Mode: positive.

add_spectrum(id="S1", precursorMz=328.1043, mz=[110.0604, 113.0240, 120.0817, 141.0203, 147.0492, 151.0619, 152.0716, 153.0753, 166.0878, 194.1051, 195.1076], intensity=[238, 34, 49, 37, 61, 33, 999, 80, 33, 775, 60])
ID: [M+H]+ of C14H17NO8; probably Acetaminophen glucuronide, CC(=O)Nc1ccc(OC2OC(C(=O)O)C(O)C(O)C2O)cc1 or a near isomer. (p = 0.72). Elutes at 0.5 min.
Structure candidates for C14H17NO8 [M+H]+, most likely first: 0.72 Acetaminophen glucuronide, CC(=O)Nc1ccc(OC2OC(C(=O)O)C(O)C(O)C2O)cc1; 0.04 CC(=O)Nc1ccc(OC(=O)C2OC(O)C(O)C(O)C2O)cc1; 0.04 CC(=O)Nc1ccccc1OC1OC(C(=O)O)C(O)C(O)C1O; 0.20 none of these
Fragment ions: 152.0716 C8H10NO2+ loss of C6H8O6; 120.0817 C8H10N+; 110.0604 C6H8NO+

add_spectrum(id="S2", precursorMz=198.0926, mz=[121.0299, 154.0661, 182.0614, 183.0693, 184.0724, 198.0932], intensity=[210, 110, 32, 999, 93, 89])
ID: C13H12NO+; most likely C13H11NO as [M+H]+. No structure assigned. (p = 0.70). Elutes at 0.5 min.
Fragment ions: 198.0932 C13H12NO+ precursor; 183.0693 C12H9NO+•; 154.0661 C11H8N+ loss of C2H4O

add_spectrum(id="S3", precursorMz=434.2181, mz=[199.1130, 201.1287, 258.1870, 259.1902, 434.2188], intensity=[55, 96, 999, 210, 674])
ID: Tentatively dextrorphan O-glucuronide, CN1CCC23CCCCC2C1Cc1ccc(OC2OC(C(=O)O)C(O)C(O)C2O)cc13 or a related isomer (C23H31NO7, [M+H]+). Likely class: Morphinans. (p = 0.52). Elutes at 0.8 min.
Structure candidates for C23H31NO7 [M+H]+, most likely first: 0.40 dextrorphan O-glucuronide, CN1CCC23CCCCC2C1Cc1ccc(OC2OC(C(=O)O)C(O)C(O)C2O)cc13; 0.03 C[N+]1(C2OC(C(=O)[O-])C(O)C(O)C2O)CCC23CCCCC2C1Cc1ccc(O)cc13 (in silico); 0.57 none of these
Fragment ions: 434.2188 C23H32NO7+ precursor; 258.1870 C17H24NO+ loss of C6H8O6; 201.1287 C14H17O+; 199.1130 C14H15O+

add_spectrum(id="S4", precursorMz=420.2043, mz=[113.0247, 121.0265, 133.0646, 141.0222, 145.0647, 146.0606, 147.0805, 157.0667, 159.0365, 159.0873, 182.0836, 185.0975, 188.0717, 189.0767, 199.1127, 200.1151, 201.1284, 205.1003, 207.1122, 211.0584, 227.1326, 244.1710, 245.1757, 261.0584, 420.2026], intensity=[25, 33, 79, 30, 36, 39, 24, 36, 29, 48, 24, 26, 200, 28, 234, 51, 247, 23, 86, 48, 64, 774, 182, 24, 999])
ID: C22H30NO7+; most likely C22H29NO7 as [M+H]+. No structure assigned. (p = 0.74). Elutes at 0.8 min.
Structure candidates for C22H29NO7 [M+H]+, most likely first: 0.43 O=C(O)C1OC(Oc2ccc3c(c2)C24CCCCC2C(C3)NCC4)C(O)C(O)C1O; 0.57 none of these
Fragment ions: 420.2026 C22H30NO7+ precursor; 244.1710 C16H22NO+ loss of C6H8O6; 201.1284 C14H17O+; 199.1127 C14H15O+; 188.0717 C11H10NO2+; 146.0606 C9H8NO+; 145.0647 C10H9O+; 133.0646 C9H9O+

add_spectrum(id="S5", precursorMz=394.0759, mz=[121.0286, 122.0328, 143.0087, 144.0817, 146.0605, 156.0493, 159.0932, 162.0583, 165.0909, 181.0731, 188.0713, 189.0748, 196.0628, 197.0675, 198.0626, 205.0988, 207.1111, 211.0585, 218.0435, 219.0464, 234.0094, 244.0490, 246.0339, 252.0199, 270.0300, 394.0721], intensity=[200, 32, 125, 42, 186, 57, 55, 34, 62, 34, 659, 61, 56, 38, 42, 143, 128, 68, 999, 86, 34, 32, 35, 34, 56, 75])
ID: Ranked ion formulas (unconfirmed): C13H20N3O7S2+ (score 0.10, explains 100%). Neutral losses: C6H8O6 to 218.0435. Elutes at 0.9 min.

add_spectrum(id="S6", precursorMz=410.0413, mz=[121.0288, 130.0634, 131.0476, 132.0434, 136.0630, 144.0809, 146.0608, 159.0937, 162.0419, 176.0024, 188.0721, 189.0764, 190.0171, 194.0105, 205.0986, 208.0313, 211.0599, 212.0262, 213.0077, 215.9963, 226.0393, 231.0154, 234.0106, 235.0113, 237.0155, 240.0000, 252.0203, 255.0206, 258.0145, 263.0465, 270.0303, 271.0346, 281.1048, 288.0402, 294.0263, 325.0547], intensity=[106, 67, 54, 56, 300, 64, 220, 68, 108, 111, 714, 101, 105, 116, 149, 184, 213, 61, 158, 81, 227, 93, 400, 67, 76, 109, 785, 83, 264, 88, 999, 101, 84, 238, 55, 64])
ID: Ranked ion formulas (unconfirmed): C17H17ClN3O3S2+ (score 0.12, explains 100%). Small ions: 144.0809 C10H10N+. Elutes at 1.1 min.

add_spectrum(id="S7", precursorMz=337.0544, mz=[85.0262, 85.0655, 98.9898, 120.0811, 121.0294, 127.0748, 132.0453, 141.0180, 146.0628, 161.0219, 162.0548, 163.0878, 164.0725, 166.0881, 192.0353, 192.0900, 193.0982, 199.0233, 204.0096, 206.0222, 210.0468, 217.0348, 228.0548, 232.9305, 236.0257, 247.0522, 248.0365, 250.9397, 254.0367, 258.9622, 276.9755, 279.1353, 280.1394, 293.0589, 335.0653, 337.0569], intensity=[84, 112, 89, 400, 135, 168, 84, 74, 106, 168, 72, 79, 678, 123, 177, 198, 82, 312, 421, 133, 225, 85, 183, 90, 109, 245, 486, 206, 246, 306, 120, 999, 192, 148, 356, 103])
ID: Neutral losses: C6H8O6 to 161.0219. Small ions: 120.0811 C8H10N+, 85.0655 C5H9O+. Elutes at 1.2 min.

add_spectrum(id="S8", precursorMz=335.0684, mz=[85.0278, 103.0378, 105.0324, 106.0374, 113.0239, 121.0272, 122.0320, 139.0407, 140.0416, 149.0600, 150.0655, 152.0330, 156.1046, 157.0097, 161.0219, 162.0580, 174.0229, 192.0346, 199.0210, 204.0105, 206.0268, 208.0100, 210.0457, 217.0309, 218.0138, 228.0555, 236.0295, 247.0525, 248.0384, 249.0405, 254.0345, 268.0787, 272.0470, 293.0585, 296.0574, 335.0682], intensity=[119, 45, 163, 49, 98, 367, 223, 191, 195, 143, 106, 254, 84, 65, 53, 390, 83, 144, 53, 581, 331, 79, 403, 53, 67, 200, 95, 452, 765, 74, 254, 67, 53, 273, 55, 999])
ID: C13H16N2NaO5S+; most likely C13H16N2O5S as [M+Na]+. No structure assigned. Likely class: Carboxylic acids and derivatives. (p = 0.86). Elutes at 1.5 min.
Structure candidates for C13H16N2O5S [M+Na]+, most likely first: 0.46 Acetaminophen mercapturate, CC(=O)Nc1ccc(O)c(SCC(NC(C)=O)C(=O)O)c1; 0.54 none of these
Fragment ions: 335.0682 C13H16N2NaO5S+ precursor; 296.0574 C11H15NNaO5S+ loss of C2HN; 293.0585 C11H14N2NaO4S+ loss of C2H2O; 254.0345 C8H11N2NaO4S+•; 248.0384 C12H10NO3S+ loss of CH6NNaO2; 247.0525 C10H12N2NaO2S+ loss of C3H4O3; 218.0138 C7H8NO5S+ loss of C6H8NNa; 217.0309 C10H10NaO2S+ loss of C3H6N2O3; 204.0105 C8H7NNaO2S+ loss of C5H9NO3; 192.0346 C6H10NO4S+ loss of C7H6NNaO; 174.0229 C6H8NO3S+ loss of C7H8NNaO2; 161.0219 C7H6NaO3+ loss of C6H10N2O2S; 157.0097 C8H6NaS+ loss of C5H10N2O5; 152.0330 C5H7NNaO3+ loss of C8H9NO2S; 149.0600 C9H9O2+ loss of C4H7N2NaO3S; 140.0416 C6H8N2S+•; 139.0407 C8H6NNa+•; 121.0272 C5H6NaO2+; 113.0239 C5H5O3+; 105.0324 C5H6NaO+; 85.0278 C4H5O2+

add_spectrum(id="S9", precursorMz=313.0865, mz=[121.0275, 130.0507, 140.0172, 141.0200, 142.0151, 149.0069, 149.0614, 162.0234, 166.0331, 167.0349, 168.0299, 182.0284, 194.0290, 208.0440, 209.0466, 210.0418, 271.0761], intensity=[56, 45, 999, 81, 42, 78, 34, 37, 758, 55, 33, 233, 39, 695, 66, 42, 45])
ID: Tentatively Acetaminophen mercapturate, CC(=O)Nc1ccc(O)c(SCC(NC(C)=O)C(=O)O)c1 or a related isomer (C13H16N2O5S, [M+H]+). Likely class: Carboxylic acids and derivatives. (p = 0.53). Elutes at 1.6 min.
Structure candidates for C13H16N2O5S [M+H]+, most likely first: 0.42 Acetaminophen mercapturate, CC(=O)Nc1ccc(O)c(SCC(NC(C)=O)C(=O)O)c1; 0.58 none of these
Fragment ions: 271.0761 C11H15N2O4S+ loss of C2H2O; 210.0418 C9H8NO5+ loss of C4H9NS; 208.0440 C10H10NO2S+ loss of C3H7NO3; 182.0284 C8H8NO2S+ loss of C5H9NO3; 166.0331 C8H8NOS+ loss of C5H9NO4; 149.0069 C8H5OS+ loss of C5H12N2O4; 142.0151 C5H4NO4+ loss of C8H13NOS; 140.0172 C6H6NOS+ loss of C7H11NO4; 130.0507 C5H8NO3+ loss of C8H9NO2S

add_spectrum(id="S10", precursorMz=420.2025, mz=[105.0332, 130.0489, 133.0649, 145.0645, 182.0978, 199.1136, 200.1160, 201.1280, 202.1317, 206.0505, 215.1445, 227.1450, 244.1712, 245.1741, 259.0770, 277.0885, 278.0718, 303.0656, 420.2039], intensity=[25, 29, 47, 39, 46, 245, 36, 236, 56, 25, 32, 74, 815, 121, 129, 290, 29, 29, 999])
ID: Tentatively O=C(O)C1OC(Oc2ccc3c(c2)C24CCCCC2C(C3)NCC4)C(O)C(O)C1O or a related isomer (C22H29NO7, [M+H]+). Likely class: Morphinans. (p = 0.52). Elutes at 1.7 min.
Structure candidates for C22H29NO7 [M+H]+, most likely first: 0.40 O=C(O)C1OC(Oc2ccc3c(c2)C24CCCCC2C(C3)NCC4)C(O)C(O)C1O; 0.04 O=C(O)C1OC(Oc2ccc3c(c2)C24CCNC(CC2)CC4CC3)C(O)C(O)C1O; 0.56 none of these
Fragment ions: 420.2039 C22H30NO7+ precursor; 244.1712 C16H22NO+ loss of C6H8O6; 227.1450 C16H19O+ loss of C6H11NO6; 201.1280 C14H17O+; 199.1136 C14H15O+; 182.0978 C13H12N+; 145.0645 C10H9O+; 133.0649 C9H9O+

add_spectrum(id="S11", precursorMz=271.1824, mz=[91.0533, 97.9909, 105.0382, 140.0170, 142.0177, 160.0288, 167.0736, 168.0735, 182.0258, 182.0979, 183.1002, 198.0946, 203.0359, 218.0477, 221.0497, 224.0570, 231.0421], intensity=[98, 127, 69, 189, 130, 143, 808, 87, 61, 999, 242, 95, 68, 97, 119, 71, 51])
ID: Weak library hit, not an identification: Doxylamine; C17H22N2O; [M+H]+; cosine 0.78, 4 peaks. Ranked ion formulas (unconfirmed): C17H23N2O+ (score 0.41, explains 33%). Elutes at 1.8 min.

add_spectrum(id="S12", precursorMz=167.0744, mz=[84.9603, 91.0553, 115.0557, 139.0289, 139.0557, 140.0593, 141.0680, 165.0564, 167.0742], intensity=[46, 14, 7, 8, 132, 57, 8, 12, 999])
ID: Likely calcium adduct ion: CaC6H13N3+. (p = 0.58). Elutes at 1.9 min.

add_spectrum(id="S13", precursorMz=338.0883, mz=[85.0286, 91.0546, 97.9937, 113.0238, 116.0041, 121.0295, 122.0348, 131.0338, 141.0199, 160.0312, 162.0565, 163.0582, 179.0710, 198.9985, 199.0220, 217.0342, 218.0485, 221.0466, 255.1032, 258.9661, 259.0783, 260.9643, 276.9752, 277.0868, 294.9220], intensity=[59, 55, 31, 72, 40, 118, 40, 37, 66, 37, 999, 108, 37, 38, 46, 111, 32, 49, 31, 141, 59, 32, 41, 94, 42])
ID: Neutral losses: C6H8O6 to 162.0565. Small ions: 141.0199 C6H5O4+, 113.0238 C5H5O3+, 91.0546 C7H7+, 85.0286 C4H5O2+. Elutes at 2.0 min.

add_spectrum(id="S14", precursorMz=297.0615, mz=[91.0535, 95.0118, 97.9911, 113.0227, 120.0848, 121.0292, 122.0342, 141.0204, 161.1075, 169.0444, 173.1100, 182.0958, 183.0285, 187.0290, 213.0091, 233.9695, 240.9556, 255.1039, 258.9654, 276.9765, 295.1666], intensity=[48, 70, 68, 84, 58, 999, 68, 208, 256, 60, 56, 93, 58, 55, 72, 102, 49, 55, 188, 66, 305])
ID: Neutral losses: C6H8O6 to 121.0292. Elutes at 2.0 min.

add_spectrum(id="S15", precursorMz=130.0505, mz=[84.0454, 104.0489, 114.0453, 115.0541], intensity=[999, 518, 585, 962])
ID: Ion formula C5H8NO3+; adduct and structure open. May be an in-source fragment. Much of the strong signal is not assigned to this ion. Elutes at 2.0 min.

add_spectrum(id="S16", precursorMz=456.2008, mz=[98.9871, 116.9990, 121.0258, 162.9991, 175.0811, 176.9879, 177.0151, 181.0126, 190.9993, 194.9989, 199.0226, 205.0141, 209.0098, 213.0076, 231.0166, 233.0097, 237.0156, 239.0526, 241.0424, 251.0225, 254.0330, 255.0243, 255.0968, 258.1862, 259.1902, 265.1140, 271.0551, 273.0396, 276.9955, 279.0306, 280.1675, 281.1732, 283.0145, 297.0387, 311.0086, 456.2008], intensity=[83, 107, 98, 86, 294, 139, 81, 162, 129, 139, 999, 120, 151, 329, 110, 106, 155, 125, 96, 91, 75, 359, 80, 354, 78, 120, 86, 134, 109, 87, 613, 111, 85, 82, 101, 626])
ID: Ion formula probably C23H31NNaO7+. (p = 0.55). Elutes at 2.1 min.
Fragment ions: 456.2008 C23H31NNaO7+ precursor; 297.0387 C14H10NaO6+ loss of C9H21NO; 280.1675 C17H23NNaO+ loss of C6H8O6; 258.1862 C17H24NO+ loss of C6H7NaO6; 239.0526 C9H12NaO6+; 209.0098 C9H5O6+; 199.0226 C6H8NaO6+; 181.0126 C6H6NaO5+; 121.0258 C5H6NaO2+

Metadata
Sample origin: Homo sapiens
Mass spectrometer: impact
This injection: clinical group: type 1 diabetes; material: Urine; method: C18 RP-UHPLC, positive mode, Bruker Maxis Impact
Study: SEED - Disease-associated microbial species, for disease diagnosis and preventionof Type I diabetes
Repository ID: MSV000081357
